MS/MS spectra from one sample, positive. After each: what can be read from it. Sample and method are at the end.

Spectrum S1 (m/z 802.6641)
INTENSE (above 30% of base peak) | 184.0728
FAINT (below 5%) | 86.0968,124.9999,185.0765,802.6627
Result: Likely the lipid PC O-38:1 (C46H92NO7P, [M+H]+). Estimated probability 0.89. RT 13.7 min. CE 25.

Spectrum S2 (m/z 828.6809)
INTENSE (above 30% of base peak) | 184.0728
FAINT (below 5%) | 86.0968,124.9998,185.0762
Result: Ion C48H95NO7P+, likely [M+H]+ of C48H94NO7P; structure open. Estimated probability 0.85. RT 13.7 min. CE 25.

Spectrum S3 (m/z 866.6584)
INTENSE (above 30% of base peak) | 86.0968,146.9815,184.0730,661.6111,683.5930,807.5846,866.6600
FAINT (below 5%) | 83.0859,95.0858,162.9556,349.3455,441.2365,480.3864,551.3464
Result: Likely the lipid PC 40:1 (C48H94NO8P, [M+Na]+). This ion alone may not settle the call. Estimated probability 0.86. RT 13.7 min. CE 25.

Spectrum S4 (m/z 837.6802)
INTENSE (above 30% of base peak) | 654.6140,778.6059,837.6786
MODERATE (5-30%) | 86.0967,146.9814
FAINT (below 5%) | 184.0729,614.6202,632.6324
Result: Ion formula C47H95N2NaO6P+; adduct and structure open. RT 13.8 min. CE 25.

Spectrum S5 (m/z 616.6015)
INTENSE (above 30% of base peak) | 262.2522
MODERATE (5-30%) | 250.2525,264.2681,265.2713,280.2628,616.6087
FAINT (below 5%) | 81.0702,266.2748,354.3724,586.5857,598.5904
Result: Peaks explained: 280.2628 C18H34NO+, 264.2681 C18H34N+, 262.2522 C18H32N+, 250.2525 C17H32N+. Tentatively the lipid Cer 41:2;O2 (C41H79NO3, [M+H-H2O]+). Estimated probability 0.57. RT 13.8 min. CE 25.

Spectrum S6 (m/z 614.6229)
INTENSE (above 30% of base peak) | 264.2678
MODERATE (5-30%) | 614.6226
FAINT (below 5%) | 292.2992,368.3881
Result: Likely the lipid Cer 42:1;O2 (C42H83NO3, [M+H-2H2O]+). Estimated probability 0.88. RT 13.7 min. CE 25.

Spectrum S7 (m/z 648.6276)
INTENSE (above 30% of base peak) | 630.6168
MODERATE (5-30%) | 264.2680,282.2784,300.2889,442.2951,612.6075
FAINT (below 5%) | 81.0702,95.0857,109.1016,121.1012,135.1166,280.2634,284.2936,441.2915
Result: Tentatively the lipid Cer 42:2;O2 (C42H81NO3, [M+H]+). Estimated probability 0.52. RT 13.7 min. CE 25.

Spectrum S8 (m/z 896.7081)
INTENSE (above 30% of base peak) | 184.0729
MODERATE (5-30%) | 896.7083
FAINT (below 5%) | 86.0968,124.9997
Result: Likely the lipid PC 44:3 (C52H98NO8P, [M+H]+). Estimated probability 0.87. RT 13.7 min. CE 25.

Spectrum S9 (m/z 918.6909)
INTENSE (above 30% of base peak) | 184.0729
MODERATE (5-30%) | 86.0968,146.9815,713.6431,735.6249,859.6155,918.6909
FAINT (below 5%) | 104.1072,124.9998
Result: Ion C54H97NO8P+, likely [M+H]+ of C54H96NO8P; structure open. Likely class: Glycerophospholipids. A better scan would help confirm this. Estimated probability 0.91. RT 13.8 min. CE 25.

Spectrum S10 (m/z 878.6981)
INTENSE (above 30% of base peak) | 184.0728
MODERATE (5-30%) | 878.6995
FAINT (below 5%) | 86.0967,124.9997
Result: Ion C52H97NO7P+, likely [M+H]+ of C52H96NO7P; structure open. Likely class: Glycerophospholipids. Estimated probability 0.81. RT 13.7 min. CE 25.

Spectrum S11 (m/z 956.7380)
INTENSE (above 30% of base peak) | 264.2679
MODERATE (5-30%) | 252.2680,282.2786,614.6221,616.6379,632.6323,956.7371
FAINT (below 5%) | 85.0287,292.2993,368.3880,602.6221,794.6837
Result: Fragment formulas: 616.6379 C42H82NO+, 614.6221 C42H80NO+, 282.2786 C18H36NO+, 264.2679 C18H34N+, 252.2680 C17H34N+. Tentatively the lipid Hex2Cer 42:1;O2 (C54H103NO13, [M+H-H2O]+). Estimated probability 0.67. RT 13.7 min. CE 25.

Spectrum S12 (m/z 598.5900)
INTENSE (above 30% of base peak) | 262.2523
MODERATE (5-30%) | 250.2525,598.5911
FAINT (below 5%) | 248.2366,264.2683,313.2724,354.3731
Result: Ion C41H76NO+, likely [M+H-2H2O]+ of C41H79NO3; structure open. A better scan would help confirm this. Estimated probability 0.86. RT 13.8 min. CE 25.

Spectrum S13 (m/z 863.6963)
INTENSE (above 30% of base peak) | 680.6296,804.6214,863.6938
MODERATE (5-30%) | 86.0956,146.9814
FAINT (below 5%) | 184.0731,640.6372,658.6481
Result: Ion formula C49H97N2NaO6P+; adduct and structure open. RT 13.7 min. CE 25.

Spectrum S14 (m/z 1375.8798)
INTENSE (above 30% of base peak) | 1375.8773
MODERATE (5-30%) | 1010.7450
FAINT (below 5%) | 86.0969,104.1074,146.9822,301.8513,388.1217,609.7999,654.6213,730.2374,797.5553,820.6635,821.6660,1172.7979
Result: Low-mass fragments fit 104.1074 C5H14NO+, 86.0969 C5H12N+. No confident formula. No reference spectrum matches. RT 13.7 min. CE 25.

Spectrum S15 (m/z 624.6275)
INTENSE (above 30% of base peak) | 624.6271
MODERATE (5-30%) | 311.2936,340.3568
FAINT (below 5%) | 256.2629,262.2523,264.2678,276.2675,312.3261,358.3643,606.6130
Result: Fragments: 340.3568 C22H46NO+, 262.2523 C18H32N+. Ion C40H82NO3+, likely [M+H]+ of C40H81NO3; structure open. Estimated probability 0.96. RT 13.8 min. CE 25.
Candidates for C40H81NO3 [M+H]+, with the chance of each: 2-[2-hydroxyethyl(octadecyl)amino]ethyl octadecanoate, CCCCCCCCCCCCCCCCCCN(CCO)CCOC(=O)CCCCCCCCCCCCCCCCC: 30% | something else: 70%

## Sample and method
Organism or sample type: Homo sapiens
Mass spectrometer: ABI Sciex 6600 TripleTOF
Study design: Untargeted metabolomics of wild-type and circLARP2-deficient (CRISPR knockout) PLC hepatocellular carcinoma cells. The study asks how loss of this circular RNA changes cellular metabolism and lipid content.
Sample metadata: strain: PLC/PRF/5 (PLC) hepatocellular carcinoma cell line; genotype: wild type; material: Cultured cells; chromatography: HILIC; ACQUITY UPLC BEH Amide (100 x 2.1mm,1.7um)
Project: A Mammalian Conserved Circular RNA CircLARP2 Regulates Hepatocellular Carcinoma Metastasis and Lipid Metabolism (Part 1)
